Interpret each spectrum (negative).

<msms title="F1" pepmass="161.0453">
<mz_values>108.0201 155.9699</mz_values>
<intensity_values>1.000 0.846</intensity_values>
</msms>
Tentative composition C6H9O5-. A better scan would help confirm this. Much of the strong signal is not assigned to this ion. Retention 1.5 min. Energy setting: 15.

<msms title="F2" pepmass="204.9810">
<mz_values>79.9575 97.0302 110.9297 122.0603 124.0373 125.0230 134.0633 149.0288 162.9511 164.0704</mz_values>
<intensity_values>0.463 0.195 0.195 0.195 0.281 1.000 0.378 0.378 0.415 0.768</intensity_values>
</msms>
C6H5O6S-; most likely C6H6O6S as [M-H]-. No structure assigned. Much of the strong signal is not assigned to this ion. Retention 1.5 min. Energy setting: 15.

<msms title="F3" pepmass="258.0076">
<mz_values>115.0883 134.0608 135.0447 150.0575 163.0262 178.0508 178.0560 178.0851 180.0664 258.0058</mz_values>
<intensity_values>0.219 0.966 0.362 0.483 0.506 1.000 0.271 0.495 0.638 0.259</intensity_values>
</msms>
Tentative composition C9H8NO6S-. Estimated probability 0.81. Retention 1.5 min. Energy setting: 15.

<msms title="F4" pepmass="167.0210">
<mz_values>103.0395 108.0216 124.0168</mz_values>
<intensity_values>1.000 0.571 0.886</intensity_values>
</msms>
C5H3N4O3-; most likely C5H4N4O3 as [M-H]-. No structure assigned. Estimated probability 0.94. Retention 1.6 min. Energy setting: 15.
Chance of each structure for C5H4N4O3 [M-H]-: 48% Uric acid, O=c1[nH]c(=O)c2[nH]c(O)nc2[nH]1; 15% 1-hydroxy-3,7-dihydropurine-2,6-dione, O=c1[nH]c2nc[nH]c2c(=O)n1O; 4% 5,7-dihydro-1H-purine-2,6,8(9H)-trione, O=C1N=C2NC(=O)NC2C(=O)N1; 3% 7-hydroxy-1H-pyrazolo[5,4-d]pyrimidine-4,6-dione, O=c1[nH]c(=O)n(O)c2[nH]ncc12; 30% something else

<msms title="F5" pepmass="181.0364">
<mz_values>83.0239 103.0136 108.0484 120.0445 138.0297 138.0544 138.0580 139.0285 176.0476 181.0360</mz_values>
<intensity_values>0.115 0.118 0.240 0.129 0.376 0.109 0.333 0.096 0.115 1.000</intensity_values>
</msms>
Tentative composition C6H5N4O3-. Retention 1.7 min. Energy setting: 15.

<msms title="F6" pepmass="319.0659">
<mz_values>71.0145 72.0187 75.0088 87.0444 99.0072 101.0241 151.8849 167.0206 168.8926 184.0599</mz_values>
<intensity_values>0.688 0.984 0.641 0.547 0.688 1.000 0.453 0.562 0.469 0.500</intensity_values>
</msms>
Tentative composition C12H15O10-. Much of the strong signal is not assigned to this ion. Retention 1.7 min. Energy setting: 15.

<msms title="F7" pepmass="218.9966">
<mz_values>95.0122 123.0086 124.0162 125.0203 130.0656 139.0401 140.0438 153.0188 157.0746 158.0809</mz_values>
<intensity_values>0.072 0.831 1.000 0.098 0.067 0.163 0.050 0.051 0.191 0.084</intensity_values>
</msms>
C7H7O6S-; most likely C7H8O6S as [M-H]-. No structure assigned. Class: Organic sulfuric acids and derivatives. Estimated probability 0.85. Retention 1.7 min. Energy setting: 15.
Chance of each structure for C7H8O6S [M-H]-: 5% Methylpyrogallol sulfate 1, COc1cccc(O)c1OS(=O)(=O)O; 5% Methylpyrogallol sulfate 2, COc1cccc(OS(=O)(=O)O)c1O; 5% 2-methylpyrogallol sulfate, COc1c(O)cccc1OS(=O)(=O)O; 85% something else

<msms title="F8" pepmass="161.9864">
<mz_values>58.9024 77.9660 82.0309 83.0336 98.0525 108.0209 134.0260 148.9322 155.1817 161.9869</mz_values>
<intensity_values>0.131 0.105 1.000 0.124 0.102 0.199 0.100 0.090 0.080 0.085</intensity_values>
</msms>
Likely Acesulfame, CC1=CC(=O)NS(=O)(=O)O1 (C4H5NO4S, [M-H]-). Class: Organic sulfuric acids and derivatives. Estimated probability 0.84. Retention 1.9 min. Energy setting: 15.
Chance of each structure for C4H5NO4S [M-H]-: 84% Acesulfame, CC1=CC(=O)NS(=O)(=O)O1; 16% something else

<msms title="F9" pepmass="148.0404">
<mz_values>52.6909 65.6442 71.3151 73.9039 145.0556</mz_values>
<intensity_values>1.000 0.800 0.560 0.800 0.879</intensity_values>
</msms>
Composition C8H6NO2-; not identified further. A better scan would help confirm this. Much of the strong signal is not assigned to this ion. Retention 1.9 min. Energy setting: 15.

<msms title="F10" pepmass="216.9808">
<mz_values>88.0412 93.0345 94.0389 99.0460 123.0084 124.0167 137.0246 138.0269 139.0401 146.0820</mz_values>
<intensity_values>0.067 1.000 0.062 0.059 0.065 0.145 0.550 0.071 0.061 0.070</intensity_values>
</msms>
Tentative composition C7H5O6S-. Estimated probability 0.80. Retention 1.9 min. Energy setting: 15.
Chance of each structure for C7H6O6S [M-H]-: 11% 4-Hydroxybenzoic acid sulfate, O=C(O)c1ccc(OS(=O)(=O)O)cc1; 10% 3-Hydroxybenzoic acid sulfate, O=C(O)c1cccc(OS(=O)(=O)O)c1; 79% something else

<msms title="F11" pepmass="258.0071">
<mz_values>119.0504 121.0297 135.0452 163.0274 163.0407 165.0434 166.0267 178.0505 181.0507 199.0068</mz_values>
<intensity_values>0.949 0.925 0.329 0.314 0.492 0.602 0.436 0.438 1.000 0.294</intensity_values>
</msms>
C9H8NO6S-; most likely C9H9NO6S as [M-H]-. No structure assigned. A better scan would help confirm this. Estimated probability 0.92. Retention 2.0 min. Energy setting: 15.

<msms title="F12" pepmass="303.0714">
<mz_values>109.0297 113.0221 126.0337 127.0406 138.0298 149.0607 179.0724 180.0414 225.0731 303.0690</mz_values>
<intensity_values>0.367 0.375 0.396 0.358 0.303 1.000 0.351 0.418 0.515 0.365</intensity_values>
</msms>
Tentative composition C12H15O9-. A better scan would help confirm this. Estimated probability 0.75. Retention 2.0 min. Energy setting: 15.

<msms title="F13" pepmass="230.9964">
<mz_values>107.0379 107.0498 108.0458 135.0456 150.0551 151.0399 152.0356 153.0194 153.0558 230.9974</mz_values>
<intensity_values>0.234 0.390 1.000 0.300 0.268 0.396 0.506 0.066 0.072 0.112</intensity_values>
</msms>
C8H7O6S-; most likely C8H8O6S as [M-H]-. No structure assigned. Much of the strong signal is not assigned to this ion. Retention 2.1 min. Energy setting: 15.

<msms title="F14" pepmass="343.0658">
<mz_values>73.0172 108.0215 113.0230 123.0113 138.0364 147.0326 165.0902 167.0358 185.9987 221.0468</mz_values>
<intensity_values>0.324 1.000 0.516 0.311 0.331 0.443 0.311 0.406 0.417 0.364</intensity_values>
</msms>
Composition C14H15O10-; not identified further. A better scan would help confirm this. Much of the strong signal is not assigned to this ion. Retention 2.1 min. Energy setting: 15.

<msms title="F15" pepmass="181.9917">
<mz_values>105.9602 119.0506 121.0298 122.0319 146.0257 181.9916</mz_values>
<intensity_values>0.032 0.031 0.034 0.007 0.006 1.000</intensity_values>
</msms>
Composition C7H4NO3S-; not identified further. Retention 2.1 min. Energy setting: 15.

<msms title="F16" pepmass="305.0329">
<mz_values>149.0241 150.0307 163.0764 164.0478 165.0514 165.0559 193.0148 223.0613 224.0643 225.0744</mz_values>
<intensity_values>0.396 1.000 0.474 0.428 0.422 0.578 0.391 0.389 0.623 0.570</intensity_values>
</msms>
Tentative composition C11H13O8S-. This ion alone may not settle the call. Retention 2.1 min. Energy setting: 15.

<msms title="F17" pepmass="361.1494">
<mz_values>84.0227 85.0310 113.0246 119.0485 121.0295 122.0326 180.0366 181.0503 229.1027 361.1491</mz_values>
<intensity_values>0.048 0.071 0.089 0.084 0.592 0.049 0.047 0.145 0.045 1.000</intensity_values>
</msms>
Tentative composition C16H25O9-. A better scan would help confirm this. Estimated probability 0.82. Retention 2.2 min. Energy setting: 15.

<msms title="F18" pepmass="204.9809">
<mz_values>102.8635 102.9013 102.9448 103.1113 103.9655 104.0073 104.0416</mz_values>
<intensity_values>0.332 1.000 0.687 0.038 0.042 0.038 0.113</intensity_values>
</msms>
Composition C6H5O6S-; not identified further. A better scan would help confirm this. Much of the strong signal is not assigned to this ion. Retention 2.2 min. Energy setting: 15.

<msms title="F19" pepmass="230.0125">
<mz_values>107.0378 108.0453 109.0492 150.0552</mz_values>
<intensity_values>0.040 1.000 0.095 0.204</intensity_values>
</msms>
Likely 2-Hydroxyacetanilide sulfate, CC(=O)Nc1ccccc1OS(=O)(=O)O (C8H9NO5S, [M-H]-). Estimated probability 0.77. Retention 2.2 min. Energy setting: 15.
Chance of each structure for C8H9NO5S [M-H]-: 77% 2-Hydroxyacetanilide sulfate, CC(=O)Nc1ccccc1OS(=O)(=O)O; 23% something else

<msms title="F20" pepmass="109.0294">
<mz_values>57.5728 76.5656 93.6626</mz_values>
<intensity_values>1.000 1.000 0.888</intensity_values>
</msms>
Composition C6H5O2-; not identified further. A better scan would help confirm this. Much of the strong signal is not assigned to this ion. Retention 2.2 min. Energy setting: 15.

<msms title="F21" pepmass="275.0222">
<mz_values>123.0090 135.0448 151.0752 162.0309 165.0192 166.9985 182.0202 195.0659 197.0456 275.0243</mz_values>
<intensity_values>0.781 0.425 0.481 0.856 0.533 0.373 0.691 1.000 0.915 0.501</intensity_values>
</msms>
C10H11O7S-; most likely C10H12O7S as [M-H]-. No structure assigned. Estimated probability 0.76. Retention 2.3 min. Energy setting: 15.

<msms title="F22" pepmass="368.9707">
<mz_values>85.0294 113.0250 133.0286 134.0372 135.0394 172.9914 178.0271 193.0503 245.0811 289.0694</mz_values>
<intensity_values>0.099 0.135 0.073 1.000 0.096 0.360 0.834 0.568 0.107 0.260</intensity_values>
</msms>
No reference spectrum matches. No formula scored well. Retention 2.3 min. Energy setting: 15.

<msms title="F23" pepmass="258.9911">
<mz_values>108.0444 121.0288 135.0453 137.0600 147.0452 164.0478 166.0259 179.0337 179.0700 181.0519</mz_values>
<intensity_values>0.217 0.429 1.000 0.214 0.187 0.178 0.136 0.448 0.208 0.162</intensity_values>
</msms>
Tentative composition C9H7O7S-. Estimated probability 0.82. Retention 2.3 min. Energy setting: 15.

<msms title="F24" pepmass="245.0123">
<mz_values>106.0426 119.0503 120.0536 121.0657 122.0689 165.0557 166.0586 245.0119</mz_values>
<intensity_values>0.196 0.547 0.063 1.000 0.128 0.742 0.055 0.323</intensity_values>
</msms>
Likely 3-(3-Hydroxyphenyl)propionic acid sulfate, O=C(O)CCc1cccc(OS(=O)(=O)O)c1 (C9H10O6S, [M-H]-). Class: Phenylpropanoic acids. Estimated probability 0.82. Retention 2.3 min. Energy setting: 15.
Chance of each structure for C9H10O6S [M-H]-: 82% 3-(3-Hydroxyphenyl)propionic acid sulfate, O=C(O)CCc1cccc(OS(=O)(=O)O)c1; 18% something else

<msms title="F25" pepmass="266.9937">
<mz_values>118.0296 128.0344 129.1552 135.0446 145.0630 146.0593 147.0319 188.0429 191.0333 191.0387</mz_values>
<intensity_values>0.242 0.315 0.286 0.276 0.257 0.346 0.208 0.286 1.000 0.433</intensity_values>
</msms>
Tentative composition C9H8NaO6S-. This ion alone may not settle the call. Much of the strong signal is not assigned to this ion. Retention 2.4 min. Energy setting: 15.

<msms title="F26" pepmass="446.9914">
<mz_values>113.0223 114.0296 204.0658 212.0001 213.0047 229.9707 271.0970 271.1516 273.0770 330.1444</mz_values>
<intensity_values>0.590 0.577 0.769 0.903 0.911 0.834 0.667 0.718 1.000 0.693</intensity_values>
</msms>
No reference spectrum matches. No formula scored well. Retention 2.4 min. Energy setting: 15.

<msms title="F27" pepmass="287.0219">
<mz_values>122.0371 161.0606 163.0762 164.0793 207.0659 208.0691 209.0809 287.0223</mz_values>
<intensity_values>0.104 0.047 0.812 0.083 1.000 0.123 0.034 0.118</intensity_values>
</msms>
C11H11O7S-; most likely C11H12O7S as [M-H]-. No structure assigned. Estimated probability 0.84. Retention 2.5 min. Energy setting: 15.
Chance of each structure for C11H12O7S [M-H]-: 6% O=C1CCC(Cc2ccc(O)c(OS(=O)(=O)O)c2)O1; 5% O=C1CCC(Cc2ccc(OS(=O)(=O)O)c(O)c2)O1; 89% something else

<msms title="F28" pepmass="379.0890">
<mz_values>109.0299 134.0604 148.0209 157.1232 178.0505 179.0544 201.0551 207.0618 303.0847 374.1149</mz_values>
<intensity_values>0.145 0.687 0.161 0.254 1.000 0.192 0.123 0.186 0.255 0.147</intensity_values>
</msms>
C18H14F3N2O4-; most likely C18H15F3N2O4 as [M-H]-. No structure assigned. Class: Benzene and substituted derivatives. A better scan would help confirm this. Estimated probability 0.92. Retention 2.5 min. Energy setting: 15.

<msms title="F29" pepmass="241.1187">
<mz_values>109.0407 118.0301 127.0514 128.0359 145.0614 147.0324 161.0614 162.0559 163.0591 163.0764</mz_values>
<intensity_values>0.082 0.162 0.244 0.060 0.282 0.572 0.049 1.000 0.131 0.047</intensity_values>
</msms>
C11H17N2O4-; most likely C11H18N2O4 as [M-H]-. No structure assigned. Class: Carboxylic acids and derivatives. A better scan would help confirm this. Estimated probability 0.93. Retention 2.5 min. Energy setting: 15.
Chance of each structure for C11H18N2O4 [M-H]-: 11% CCC=CCC(=O)NC(CCC(N)=O)C(=O)O (in silico); 89% something else

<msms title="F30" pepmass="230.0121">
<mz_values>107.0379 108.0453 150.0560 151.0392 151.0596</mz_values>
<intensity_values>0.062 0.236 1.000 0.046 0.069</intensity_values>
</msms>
C8H8NO5S-; most likely C8H9NO5S as [M-H]-. No structure assigned. A better scan would help confirm this. Estimated probability 0.92. Retention 2.6 min. Energy setting: 15.
Chance of each structure for C8H9NO5S [M-H]-: 29% Paracetamol sulfate, CC(=O)Nc1ccc(OS(=O)(=O)O)cc1; 3% 2-Hydroxyacetanilide sulfate, CC(=O)Nc1ccccc1OS(=O)(=O)O; 68% something else

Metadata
Instrument: Waters SYNAPT G2-S
